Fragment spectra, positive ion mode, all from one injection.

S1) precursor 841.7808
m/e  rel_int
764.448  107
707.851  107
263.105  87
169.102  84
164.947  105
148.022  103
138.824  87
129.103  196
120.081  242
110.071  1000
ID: By mass alone: 120.081 C8H10N+, 110.071 C5H8N3+. The spectrum may be mixed. Retention 746 s. CE 50.

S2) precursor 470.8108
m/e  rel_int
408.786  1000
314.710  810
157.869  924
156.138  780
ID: Reads as inorganic or metal-containing ion. Confidence 0.65. Retention 701 s. CE 50.

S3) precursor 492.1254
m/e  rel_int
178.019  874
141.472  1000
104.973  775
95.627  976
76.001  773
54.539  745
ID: Tentative composition C25H23ClN5O2S+. Some main peaks are unassigned, so the spectrum may be mixed. Retention 604 s. CE 50.

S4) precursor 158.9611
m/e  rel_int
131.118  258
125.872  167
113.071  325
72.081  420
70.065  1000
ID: Not annotated. The spectrum may be mixed. Retention 655 s. CE 50.

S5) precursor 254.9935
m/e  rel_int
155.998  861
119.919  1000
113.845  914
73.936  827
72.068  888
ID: Reads as inorganic or metal-containing ion. Confidence 0.65. Retention 730 s. CE 50.

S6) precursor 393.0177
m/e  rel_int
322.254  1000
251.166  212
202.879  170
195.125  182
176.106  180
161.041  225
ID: Reads as inorganic or metal-containing ion. This scan alone may not settle the call. Confidence 0.78. The spectrum may be mixed. Retention 717 s. CE 50.

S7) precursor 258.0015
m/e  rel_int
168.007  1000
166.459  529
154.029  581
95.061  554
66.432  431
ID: Tentative composition C6H13NO4PS2+. Confidence 0.60. Retention 726 s. CE 50.
Chance of each structure for C6H12NO4PS2 [M+H]+: Formothion, COP(=S)(OC)SCC(=O)N(C)C=O (0.30); something else (0.70)

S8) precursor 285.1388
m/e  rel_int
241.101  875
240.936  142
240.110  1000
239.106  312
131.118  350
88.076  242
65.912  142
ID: By mass alone: 131.118 C6H15N2O+, 88.076 C4H10NO+. The spectrum may be mixed. Retention 583 s. CE 50.

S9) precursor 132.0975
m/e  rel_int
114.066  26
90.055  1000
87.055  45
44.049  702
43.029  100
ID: Unknown. The spectrum may be mixed. Retention 538 s. CE 50.

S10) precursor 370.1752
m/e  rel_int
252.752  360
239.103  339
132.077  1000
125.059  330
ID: Tentative composition C20H24N3O4+. Confidence 0.51. Retention 583 s. CE 50.
Peak formulas, by exact mass: 125.059 C7H9O2+; 132.077 C4H10N3O2+; 239.103 C11H15N2O4+

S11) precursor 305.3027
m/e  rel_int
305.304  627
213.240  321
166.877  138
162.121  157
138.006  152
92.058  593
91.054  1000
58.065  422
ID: [M]+ of C21H38N: Benzododecinium, CCCCCCCCCCCC[N+](C)(C)Cc1ccccc1, or an isomer much like it. What was isolated is the M+1 isotope of that ion. Confidence 0.90. Retention 689 s. CE 50.

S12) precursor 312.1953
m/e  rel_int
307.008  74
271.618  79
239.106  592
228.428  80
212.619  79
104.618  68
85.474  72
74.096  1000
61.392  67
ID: C20H26NO2+; most likely C20H25NO2 as [M+H]+. No structure assigned. This scan alone may not settle the call. Confidence 0.71. Retention 585 s. CE 50.
Chance of each structure for C20H25NO2 [M+H]+: Adiphenine, CCN(CC)CCOC(=O)C(c1ccccc1)c1ccccc1 (0.39); something else (0.61)
Peak formulas, by exact mass: 74.096 C4H12N+; 239.106 C16H15O2+ loss of C4H11N

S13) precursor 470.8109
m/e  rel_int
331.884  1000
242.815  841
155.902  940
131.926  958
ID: Reads as inorganic or metal-containing ion. Confidence 0.65. Retention 627 s. CE 50.

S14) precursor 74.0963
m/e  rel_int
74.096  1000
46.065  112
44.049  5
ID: The ion is C4H12N+. Class: Organonitrogen compounds. May be an in-source fragment. Confidence 1.00. Retention 704 s. CE 50.
Peak formulas, by exact mass: 44.049 C2H6N+ loss of C2H6; 46.065 C2H8N+ loss of C2H4; 74.096 C4H12N+ precursor

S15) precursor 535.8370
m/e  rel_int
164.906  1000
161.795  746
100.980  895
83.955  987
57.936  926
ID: Reads as inorganic or metal-containing ion. Confidence 0.65. Retention 690 s. CE 50.

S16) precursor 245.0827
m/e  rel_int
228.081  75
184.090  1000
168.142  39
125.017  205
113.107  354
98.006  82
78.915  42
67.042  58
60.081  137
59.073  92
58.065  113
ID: No annotation. The spectrum may be mixed. Retention 527 s. CE 50.

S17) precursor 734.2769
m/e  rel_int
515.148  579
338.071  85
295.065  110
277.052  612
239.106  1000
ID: Formula candidates: C32H49NO16P+ (score 0.30, explains 100%). Retention 578 s. CE 50.

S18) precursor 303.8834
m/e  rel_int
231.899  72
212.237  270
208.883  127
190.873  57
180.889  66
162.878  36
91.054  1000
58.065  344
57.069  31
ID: By mass alone: 91.054 C7H7+, 58.065 C3H8N+. The spectrum may be mixed. Retention 562 s. CE 50.

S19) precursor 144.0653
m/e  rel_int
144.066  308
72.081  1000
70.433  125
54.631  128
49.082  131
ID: C6H10NO3+; most likely C6H9NO3 as [M+H]+. No structure assigned. This scan alone may not settle the call. Confidence 0.82. The spectrum may be mixed. Retention 535 s. CE 50.
Chance of each structure for C6H9NO3 [M+H]+: Trimethadione, CN1C(=O)OC(C)(C)C1=O (0.20); something else (0.80)
Peak formulas, by exact mass: 72.081 C4H10N+ loss of C2O3; 144.066 C6H10NO3+ precursor

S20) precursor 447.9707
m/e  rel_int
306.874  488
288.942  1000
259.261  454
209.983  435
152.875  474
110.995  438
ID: Reads as inorganic or metal-containing ion. Confidence 0.65. Retention 715 s. CE 50.

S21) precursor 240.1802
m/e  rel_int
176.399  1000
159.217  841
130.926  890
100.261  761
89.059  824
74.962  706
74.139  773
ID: Tentative composition C10H26NO5+. Some main peaks are unassigned, so the spectrum may be mixed. Retention 746 s. CE 50.

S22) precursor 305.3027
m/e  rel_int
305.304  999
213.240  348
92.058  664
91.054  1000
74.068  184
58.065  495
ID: [M]+ of C21H38N: Benzododecinium, CCCCCCCCCCCC[N+](C)(C)Cc1ccccc1, or an isomer much like it. What was isolated is the M+1 isotope of that ion. Confidence 0.90. Retention 651 s. CE 50.

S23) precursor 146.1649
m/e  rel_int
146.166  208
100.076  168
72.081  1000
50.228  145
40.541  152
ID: [M+H]+ of C7H19N3, probably spermidine, NCCCCNCCCN. Class: Organonitrogen compounds. This scan alone may not settle the call. Confidence 0.87. The spectrum may be mixed. Retention 700 s. CE 50.
Chance of each structure for C7H19N3 [M+H]+: spermidine, NCCCCNCCCN (0.87); something else (0.13)
Peak formulas, by exact mass: 72.081 C4H10N+ (piece *CCCCN); 146.166 C7H20N3+ precursor

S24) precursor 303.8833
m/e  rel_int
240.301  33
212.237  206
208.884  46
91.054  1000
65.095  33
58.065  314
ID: By mass alone: 91.054 C7H7+, 58.065 C3H8N+. The spectrum may be mixed. Retention 747 s. CE 50.

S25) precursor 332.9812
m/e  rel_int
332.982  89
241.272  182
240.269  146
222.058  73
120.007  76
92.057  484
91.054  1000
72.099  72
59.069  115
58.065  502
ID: By mass alone: 91.054 C7H7+, 58.065 C3H8N+. The spectrum may be mixed. Retention 574 s. CE 50.

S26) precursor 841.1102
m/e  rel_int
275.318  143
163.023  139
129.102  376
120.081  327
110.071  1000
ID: By mass alone: 129.102 C6H13N2O+, 120.081 C8H10N+, 110.071 C5H8N3+. The spectrum may be mixed. Retention 695 s. CE 50.

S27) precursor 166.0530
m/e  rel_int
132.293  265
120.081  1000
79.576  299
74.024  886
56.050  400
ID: [M+H]+ of C5H11NO3S, probably Methionine sulfoxide, C[S+]([O-])CCC(N)C(=O)O. Some main peaks are unassigned, so the spectrum may be mixed. Retention 569 s. CE 50.

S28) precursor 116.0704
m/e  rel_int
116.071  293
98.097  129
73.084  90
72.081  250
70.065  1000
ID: [M+H]+ of C5H9NO2; probably Proline, O=C(O)C1CCCN1 or a near isomer. Confidence 0.83. Retention 551 s. CE 50.
Chance of each structure for C5H9NO2 [M+H]+: Proline, O=C(O)C1CCCN1 (0.47); something else (0.53)
Peak formulas, by exact mass: 70.065 C4H8N+ loss of CH2O2; 72.081 C4H10N+ loss of CO2; 116.071 C5H10NO2+ precursor

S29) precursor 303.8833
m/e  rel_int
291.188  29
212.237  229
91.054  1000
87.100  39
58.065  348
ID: By mass alone: 91.054 C7H7+, 58.065 C3H8N+. The spectrum may be mixed. Retention 520 s. CE 50.

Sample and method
Organism: Homo sapiens (uninfected)
Mass spectrometer: Thermo Orbitrap Exploris 240
Time: 8 h
Dose: 41 µM
Health: uninfected
Material: red blood cells
Sample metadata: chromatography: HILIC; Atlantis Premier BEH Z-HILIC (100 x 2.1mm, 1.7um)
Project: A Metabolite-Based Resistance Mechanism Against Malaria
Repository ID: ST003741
